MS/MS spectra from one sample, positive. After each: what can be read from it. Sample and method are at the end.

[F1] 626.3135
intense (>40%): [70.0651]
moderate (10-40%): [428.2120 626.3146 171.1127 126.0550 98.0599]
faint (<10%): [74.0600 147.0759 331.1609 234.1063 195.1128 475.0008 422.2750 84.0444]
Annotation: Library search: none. No formula scored well. Fragments with one fitting formula: 171.1127 C8H15N2O2+, 147.0759 C5H11N2O3+, 126.0550 C6H8NO2+, 98.0599 C5H8NO+, 74.0600 C3H8NO+, 70.0651 C4H8N+. Commonly read as 70.0651 (proline immonium), though other structures fit. tR 1.1 min.

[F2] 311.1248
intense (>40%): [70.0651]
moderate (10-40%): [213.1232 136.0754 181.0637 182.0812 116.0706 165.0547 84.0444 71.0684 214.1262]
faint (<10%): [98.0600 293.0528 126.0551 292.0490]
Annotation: Tentative composition C14H19N2O6+. tR 1.3 min.
Peak assignments: 70.0651 C4H8N+; 84.0444 C4H6NO+; 98.0600 C5H8NO+; 116.0706 C5H10NO2+; 126.0551 C6H8NO2+; 136.0754 C8H10NO+; 165.0547 C9H9O3+; 181.0637 C13H9O+; 182.0812 C9H12NO3+; 213.1232 C10H17N2O3+ (loss of C4H2O3)

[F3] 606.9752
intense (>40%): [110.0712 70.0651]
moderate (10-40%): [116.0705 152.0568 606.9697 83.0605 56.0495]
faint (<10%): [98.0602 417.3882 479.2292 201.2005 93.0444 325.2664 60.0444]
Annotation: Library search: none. No formula scored well. Fragments with one fitting formula: 116.0705 C5H10NO2+, 110.0712 C5H8N3+, 98.0602 C5H8NO+, 93.0444 C5H5N2+, 83.0605 C4H7N2+, 70.0651 C4H8N+, 60.0444 C2H6NO+, 56.0495 C3H6N+. Commonly read as 110.0712 (histidine immonium), 70.0651 (proline immonium), though other structures fit. tR 3.1 min.

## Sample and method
Sample origin: Mus musculus
Instrument: Q Exactive
Material: feces
Genotype: wild type
Extract: 70% methanol
Title: BAAT knockout mouse metabolome
